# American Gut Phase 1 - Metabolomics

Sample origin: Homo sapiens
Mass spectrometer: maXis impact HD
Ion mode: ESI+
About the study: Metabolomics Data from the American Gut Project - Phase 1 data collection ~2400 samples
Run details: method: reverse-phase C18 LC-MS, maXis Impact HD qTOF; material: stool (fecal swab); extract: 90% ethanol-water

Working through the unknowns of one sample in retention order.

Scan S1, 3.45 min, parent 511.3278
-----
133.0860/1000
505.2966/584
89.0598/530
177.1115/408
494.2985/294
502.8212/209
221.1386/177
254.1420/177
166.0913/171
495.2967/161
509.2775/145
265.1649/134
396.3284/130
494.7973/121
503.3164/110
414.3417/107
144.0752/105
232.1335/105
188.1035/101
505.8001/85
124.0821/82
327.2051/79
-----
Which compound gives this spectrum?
Best ion formula, uncertain: C28H47O8+. A better scan would help confirm this. (p = 0.79).
Peaks: 265.1649 C12H25O6+; 495.2967 C27H43O8+ (CH4 lost)

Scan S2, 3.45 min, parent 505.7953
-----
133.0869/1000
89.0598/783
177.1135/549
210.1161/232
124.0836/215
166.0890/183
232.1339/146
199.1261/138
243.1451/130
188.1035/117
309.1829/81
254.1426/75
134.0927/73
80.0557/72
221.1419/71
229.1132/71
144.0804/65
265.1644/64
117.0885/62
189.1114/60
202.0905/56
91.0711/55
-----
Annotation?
Fragments with one fitting formula: 144.0804 C10H10N+, 89.0598 C4H9O2+. Often a marker: 89.0598 (polyethylene glycol unit); isomers are possible.

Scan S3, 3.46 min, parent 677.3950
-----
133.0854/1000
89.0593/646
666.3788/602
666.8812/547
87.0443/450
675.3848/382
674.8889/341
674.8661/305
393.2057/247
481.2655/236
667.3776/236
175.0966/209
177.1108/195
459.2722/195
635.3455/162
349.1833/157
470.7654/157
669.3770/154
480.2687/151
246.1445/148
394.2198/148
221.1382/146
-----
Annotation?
Neutral losses: C3H6 to 635.3455. Fragments with one fitting formula: 89.0593 C4H9O2+, 87.0443 C4H7O2+. Often a marker: 89.0593 (polyethylene glycol unit); isomers are possible.

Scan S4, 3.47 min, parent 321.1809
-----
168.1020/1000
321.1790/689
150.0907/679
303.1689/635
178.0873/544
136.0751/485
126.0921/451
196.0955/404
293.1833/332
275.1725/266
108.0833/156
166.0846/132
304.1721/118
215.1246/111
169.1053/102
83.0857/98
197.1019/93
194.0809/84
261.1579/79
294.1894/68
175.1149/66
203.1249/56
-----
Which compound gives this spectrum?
Likely formula C17H24N2O4 ([M+H]+, ion C17H25N2O4+). A better scan would help confirm this. (p = 0.90).
Peaks: 83.0857 C6H11+; 136.0751 C8H10NO+; 150.0907 C9H12NO+; 168.1020 C9H14NO2+; 194.0809 C10H12NO3+; 196.0955 C10H14NO3+; 261.1579 C15H21N2O2+ (C2H4O2 lost); 303.1689 C17H23N2O3+ (H2O lost); 321.1790 C17H25N2O4+ (precursor)

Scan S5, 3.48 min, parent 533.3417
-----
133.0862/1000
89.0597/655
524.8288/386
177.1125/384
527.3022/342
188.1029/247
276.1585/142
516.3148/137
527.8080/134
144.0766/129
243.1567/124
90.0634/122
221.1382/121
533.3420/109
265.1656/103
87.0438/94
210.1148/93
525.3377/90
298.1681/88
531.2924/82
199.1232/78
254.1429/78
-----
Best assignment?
Neutral losses: NH3 to 516.3148. Fragments with one fitting formula: 133.0862 C6H13O3+, 89.0597 C4H9O2+, 87.0438 C4H7O2+. Often a marker: 133.0862 (polyethylene glycol unit), 89.0597 (polyethylene glycol unit); isomers are possible.

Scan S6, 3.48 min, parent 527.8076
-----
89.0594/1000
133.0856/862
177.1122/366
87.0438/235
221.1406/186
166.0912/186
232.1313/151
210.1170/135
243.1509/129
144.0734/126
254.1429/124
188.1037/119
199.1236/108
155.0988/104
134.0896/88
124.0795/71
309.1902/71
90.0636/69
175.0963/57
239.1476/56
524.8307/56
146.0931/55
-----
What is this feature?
Fragments with one fitting formula: 89.0594 C4H9O2+, 87.0438 C4H7O2+. Often a marker: 89.0594 (polyethylene glycol unit); isomers are possible.

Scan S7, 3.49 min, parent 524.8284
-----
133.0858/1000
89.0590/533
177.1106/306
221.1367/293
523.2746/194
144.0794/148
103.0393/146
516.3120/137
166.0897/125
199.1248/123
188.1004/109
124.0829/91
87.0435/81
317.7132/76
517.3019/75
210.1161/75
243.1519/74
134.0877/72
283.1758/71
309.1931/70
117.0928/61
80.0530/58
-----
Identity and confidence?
Fragments with one fitting formula: 103.0393 C4H7O3+, 89.0590 C4H9O2+, 87.0435 C4H7O2+. Often a marker: 89.0590 (polyethylene glycol unit); isomers are possible.

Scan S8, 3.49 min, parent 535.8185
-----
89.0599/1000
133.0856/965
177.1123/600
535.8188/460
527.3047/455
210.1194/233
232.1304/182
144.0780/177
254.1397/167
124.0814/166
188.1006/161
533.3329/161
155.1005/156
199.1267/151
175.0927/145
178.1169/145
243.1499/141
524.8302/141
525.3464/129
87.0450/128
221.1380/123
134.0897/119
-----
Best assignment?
Fragments with one fitting formula: 89.0599 C4H9O2+. Often a marker: 89.0599 (polyethylene glycol unit); isomers are possible.

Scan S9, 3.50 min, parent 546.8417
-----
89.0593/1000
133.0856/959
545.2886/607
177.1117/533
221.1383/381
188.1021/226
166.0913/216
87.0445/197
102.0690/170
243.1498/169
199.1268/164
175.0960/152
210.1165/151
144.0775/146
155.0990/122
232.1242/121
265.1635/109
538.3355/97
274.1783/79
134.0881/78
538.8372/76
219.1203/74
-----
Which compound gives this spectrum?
Fragments with one fitting formula: 89.0593 C4H9O2+, 87.0445 C4H7O2+. Often a marker: 89.0593 (polyethylene glycol unit); isomers are possible.

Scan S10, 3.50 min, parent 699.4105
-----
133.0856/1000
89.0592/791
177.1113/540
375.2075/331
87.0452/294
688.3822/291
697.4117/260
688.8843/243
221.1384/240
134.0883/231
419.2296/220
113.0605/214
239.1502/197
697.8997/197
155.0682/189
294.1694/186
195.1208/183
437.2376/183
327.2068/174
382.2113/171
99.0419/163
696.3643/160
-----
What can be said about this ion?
Fragments with one fitting formula: 113.0605 C6H9O2+, 89.0592 C4H9O2+. Often a marker: 89.0592 (polyethylene glycol unit); isomers are possible.

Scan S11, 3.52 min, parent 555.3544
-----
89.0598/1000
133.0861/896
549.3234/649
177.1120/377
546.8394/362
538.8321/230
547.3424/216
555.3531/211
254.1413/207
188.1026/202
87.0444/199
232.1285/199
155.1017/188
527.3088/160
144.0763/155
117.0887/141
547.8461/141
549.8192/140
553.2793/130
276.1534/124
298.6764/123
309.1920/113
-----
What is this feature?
Best ion formula, uncertain: C30H51O9+. A better scan would help confirm this.

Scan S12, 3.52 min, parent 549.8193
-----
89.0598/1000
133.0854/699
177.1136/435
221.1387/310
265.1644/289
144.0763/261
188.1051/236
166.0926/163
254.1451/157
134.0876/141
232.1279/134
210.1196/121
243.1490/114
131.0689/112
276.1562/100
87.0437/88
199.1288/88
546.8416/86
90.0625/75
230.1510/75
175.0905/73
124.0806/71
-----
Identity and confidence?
Fragments with one fitting formula: 144.0763 C5H10N3O2+, 89.0598 C4H9O2+, 87.0437 C4H7O2+. Often a marker: 89.0598 (polyethylene glycol unit); isomers are possible.

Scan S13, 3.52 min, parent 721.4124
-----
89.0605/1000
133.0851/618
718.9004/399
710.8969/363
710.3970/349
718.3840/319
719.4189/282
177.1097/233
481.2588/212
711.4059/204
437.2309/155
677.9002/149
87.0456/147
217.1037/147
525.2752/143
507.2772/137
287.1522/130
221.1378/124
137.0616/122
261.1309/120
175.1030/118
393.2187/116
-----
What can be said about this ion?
Best ion formula, uncertain: C37H62NaO12+.

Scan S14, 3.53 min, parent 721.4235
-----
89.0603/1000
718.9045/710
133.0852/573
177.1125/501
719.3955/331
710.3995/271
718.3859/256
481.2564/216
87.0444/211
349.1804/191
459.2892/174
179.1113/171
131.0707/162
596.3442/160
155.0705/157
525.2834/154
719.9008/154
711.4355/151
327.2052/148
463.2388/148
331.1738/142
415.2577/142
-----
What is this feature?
Fragments with one fitting formula: 155.0705 C8H11O3+, 131.0707 C6H11O3+, 89.0603 C4H9O2+, 87.0444 C4H7O2+. Often a marker: 89.0603 (polyethylene glycol unit); isomers are possible.

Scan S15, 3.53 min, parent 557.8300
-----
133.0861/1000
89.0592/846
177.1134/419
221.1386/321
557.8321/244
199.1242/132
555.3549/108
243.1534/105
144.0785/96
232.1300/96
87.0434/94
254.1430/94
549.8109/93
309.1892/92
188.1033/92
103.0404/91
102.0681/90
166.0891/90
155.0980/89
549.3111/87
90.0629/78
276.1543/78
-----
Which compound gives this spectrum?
Fragments with one fitting formula: 133.0861 C6H13O3+, 89.0592 C4H9O2+, 87.0434 C4H7O2+. Often a marker: 133.0861 (polyethylene glycol unit), 89.0592 (polyethylene glycol unit); isomers are possible.
